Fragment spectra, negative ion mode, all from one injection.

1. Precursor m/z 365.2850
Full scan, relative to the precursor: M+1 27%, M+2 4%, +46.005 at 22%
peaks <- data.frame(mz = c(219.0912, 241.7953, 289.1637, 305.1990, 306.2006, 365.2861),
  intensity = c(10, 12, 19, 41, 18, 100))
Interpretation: Best ion formula, uncertain: C26H37O-. This ion alone may not settle the call. Eluted at 641 s.

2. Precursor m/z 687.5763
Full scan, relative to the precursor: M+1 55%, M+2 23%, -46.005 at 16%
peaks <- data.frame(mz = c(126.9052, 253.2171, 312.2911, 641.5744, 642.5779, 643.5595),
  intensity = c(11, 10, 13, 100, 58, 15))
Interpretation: Likely inorganic or metal-containing ion. Eluted at 641 s.

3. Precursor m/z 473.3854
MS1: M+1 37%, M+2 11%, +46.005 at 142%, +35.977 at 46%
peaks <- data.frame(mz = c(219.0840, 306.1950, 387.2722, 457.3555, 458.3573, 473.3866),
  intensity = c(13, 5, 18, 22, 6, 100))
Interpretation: Composition C27H53O6-; not identified further. This scan alone may not settle the call. Eluted at 643 s.

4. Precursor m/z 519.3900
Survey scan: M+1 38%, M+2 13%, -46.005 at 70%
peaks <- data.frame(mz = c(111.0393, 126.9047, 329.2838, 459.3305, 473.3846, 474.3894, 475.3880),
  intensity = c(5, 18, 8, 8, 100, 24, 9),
  annotation = c(NA, NA, NA, NA, "C27H53O6-", NA, NA))
Interpretation: Best ion formula, uncertain: C28H55O8-. This scan alone may not settle the call. Eluted at 643 s.

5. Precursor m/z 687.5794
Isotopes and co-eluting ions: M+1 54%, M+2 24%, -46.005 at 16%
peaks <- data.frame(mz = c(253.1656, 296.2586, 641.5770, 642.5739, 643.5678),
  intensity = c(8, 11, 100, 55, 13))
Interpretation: Likely inorganic or metal-containing ion. Eluted at 643 s.

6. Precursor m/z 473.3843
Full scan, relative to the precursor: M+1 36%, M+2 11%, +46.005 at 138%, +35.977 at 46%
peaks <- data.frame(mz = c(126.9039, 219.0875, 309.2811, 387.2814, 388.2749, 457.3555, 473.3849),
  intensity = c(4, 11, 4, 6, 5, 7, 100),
  annotation = c(NA, "C9H15O6-", "C20H37O2-", NA, NA, "C26H49O6-", "C27H53O6- (precursor)"))
Interpretation: Composition C27H53O6-; not identified further. This scan alone may not settle the call. Eluted at 645 s.

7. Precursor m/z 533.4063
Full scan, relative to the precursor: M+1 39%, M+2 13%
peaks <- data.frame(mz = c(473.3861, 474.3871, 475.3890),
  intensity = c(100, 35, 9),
  annotation = c("C27H53O6-", NA, NA))
Interpretation: Best ion formula, uncertain: C29H57O8-. This ion alone may not settle the call. Eluted at 649 s.

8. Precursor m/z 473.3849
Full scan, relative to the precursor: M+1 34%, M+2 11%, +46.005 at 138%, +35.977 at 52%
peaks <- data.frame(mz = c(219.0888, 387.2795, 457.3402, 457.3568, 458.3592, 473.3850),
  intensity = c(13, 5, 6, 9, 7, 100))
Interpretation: Composition C27H53O6-; not identified further. This scan alone may not settle the call. Eluted at 649 s.

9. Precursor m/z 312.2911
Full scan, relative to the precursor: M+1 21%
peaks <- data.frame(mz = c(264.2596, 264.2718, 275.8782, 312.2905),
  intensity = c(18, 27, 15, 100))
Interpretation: Composition C19H38NO2-; not identified further. This scan alone may not settle the call. Eluted at 650 s.

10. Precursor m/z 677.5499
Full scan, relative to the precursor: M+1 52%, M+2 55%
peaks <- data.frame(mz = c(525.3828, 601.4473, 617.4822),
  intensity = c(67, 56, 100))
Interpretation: Likely inorganic or metal-containing ion. This scan alone may not settle the call. Eluted at 652 s.

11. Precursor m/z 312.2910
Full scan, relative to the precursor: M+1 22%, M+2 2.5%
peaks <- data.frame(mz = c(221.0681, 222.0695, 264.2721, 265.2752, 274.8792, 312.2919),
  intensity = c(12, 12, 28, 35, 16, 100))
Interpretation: Composition C19H38NO2-; not identified further. This scan alone may not settle the call. Eluted at 654 s.

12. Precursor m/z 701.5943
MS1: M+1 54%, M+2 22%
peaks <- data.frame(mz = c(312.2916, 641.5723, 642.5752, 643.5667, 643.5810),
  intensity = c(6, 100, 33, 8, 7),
  annotation = c(NA, "C39H77O6-", NA, NA, NA))
Interpretation: Best ion formula, uncertain: C41H81O8-. This ion alone may not settle the call. Eluted at 654 s.

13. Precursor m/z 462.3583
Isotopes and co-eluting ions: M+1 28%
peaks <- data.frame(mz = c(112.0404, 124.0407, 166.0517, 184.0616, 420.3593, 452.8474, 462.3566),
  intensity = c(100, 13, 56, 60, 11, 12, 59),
  annotation = c("C5H6NO2-", "C6H6NO2-", "C8H8NO3-", "C8H10NO4-", "C27H48O3-•", NA, "C28H48NO4- (precursor)"))
Interpretation: Best ion formula, uncertain: C28H48NO4-. Eluted at 658 s.

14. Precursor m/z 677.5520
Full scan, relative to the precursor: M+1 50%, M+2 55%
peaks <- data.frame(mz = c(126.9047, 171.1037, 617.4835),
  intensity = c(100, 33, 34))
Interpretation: Likely inorganic or metal-containing ion. This scan alone may not settle the call. Eluted at 660 s.

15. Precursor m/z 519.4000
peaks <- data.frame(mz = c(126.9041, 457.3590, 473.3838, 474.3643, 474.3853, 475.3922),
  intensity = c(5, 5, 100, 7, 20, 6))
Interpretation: Ranked ion formulas (unconfirmed): C31H55N2O2S- (53% of fragment height). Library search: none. Eluted at 661 s.

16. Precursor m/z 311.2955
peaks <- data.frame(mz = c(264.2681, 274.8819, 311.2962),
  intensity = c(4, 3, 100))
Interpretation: Composition C20H39O2-; not identified further. This scan alone may not settle the call. Eluted at 669 s.

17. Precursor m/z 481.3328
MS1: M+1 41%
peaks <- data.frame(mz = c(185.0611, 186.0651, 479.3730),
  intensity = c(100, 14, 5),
  annotation = c("C12H9O2-", NA, NA))
Interpretation: C31H45O4-; most likely C31H46O4 as [M-H]-. No structure assigned. Eluted at 675 s.

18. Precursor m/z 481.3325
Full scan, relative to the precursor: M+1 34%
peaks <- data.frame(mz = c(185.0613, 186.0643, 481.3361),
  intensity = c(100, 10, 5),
  annotation = c("C12H9O2-", NA, "C31H45O4- (precursor)"))
Interpretation: C31H45O4-; most likely C31H46O4 as [M-H]-. No structure assigned. Eluted at 676 s.

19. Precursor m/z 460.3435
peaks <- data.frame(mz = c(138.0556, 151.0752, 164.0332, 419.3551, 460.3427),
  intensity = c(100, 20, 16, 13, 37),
  annotation = c("C7H8NO2-", NA, NA, NA, "C28H46NO4- (precursor)"))
Interpretation: Composition C28H46NO4-; not identified further. This scan alone may not settle the call. Eluted at 679 s.
Structure candidates for C28H47NO4 [M-H]-, most likely first: CC(=CCOC(=O)CCC1=C(C)C(O)=NC1=O)CCCC(C)CCCC(C)CCCC(C)C 22%; none of these 78%

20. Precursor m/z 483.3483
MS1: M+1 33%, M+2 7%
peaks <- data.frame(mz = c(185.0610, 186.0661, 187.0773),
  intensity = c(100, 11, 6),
  annotation = c("C12H9O2-", NA, "C12H11O2-"))
Interpretation: C31H47O4-; most likely C31H48O4 as [M-H]-. No structure assigned. Class: Prenol lipids. Eluted at 680 s.
Structure candidates for C31H48O4 [M-H]-, most likely first: CC1=C(CC(O)C(C)(O)CCCC(C)CCCC(C)CCCC(C)C)C(=O)c2ccccc2C1=O (in silico) 13%; CC1=C(CC(OO)C(C)CCCC(C)CCCC(C)CCCC(C)C)C(=O)c2ccccc2C1=O 4%; none of these 83%

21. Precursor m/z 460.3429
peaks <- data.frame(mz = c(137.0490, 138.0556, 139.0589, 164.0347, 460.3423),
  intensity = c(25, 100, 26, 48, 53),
  annotation = c("C7H7NO2-•", "C7H8NO2-", NA, "C8H6NO3-", "C28H46NO4- (precursor)"))
Interpretation: Best ion formula, uncertain: C28H46NO4-. Eluted at 680 s.
Structure candidates for C28H47NO4 [M-H]-, most likely first: CC(=CCOC(=O)CCC1=C(C)C(O)=NC1=O)CCCC(C)CCCC(C)CCCC(C)C 45%; none of these 55%

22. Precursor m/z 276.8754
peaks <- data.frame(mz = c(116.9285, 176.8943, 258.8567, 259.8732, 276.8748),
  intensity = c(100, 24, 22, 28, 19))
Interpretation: Likely inorganic or metal-containing ion. This scan alone may not settle the call. Eluted at 702 s.

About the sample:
Species: Asparagopsis taxiformis
Acquired on: Bruker timsTOF
Preparation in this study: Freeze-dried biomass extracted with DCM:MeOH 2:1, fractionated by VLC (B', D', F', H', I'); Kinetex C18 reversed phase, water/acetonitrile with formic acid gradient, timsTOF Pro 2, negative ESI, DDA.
Material: gametophyte thalli
Time: Winter
Sampling year: 2021
Run details: chromatography: Reversed phase; Phenomenex Kinetex C18 (50 x 2.1mm,1.7um)
Title: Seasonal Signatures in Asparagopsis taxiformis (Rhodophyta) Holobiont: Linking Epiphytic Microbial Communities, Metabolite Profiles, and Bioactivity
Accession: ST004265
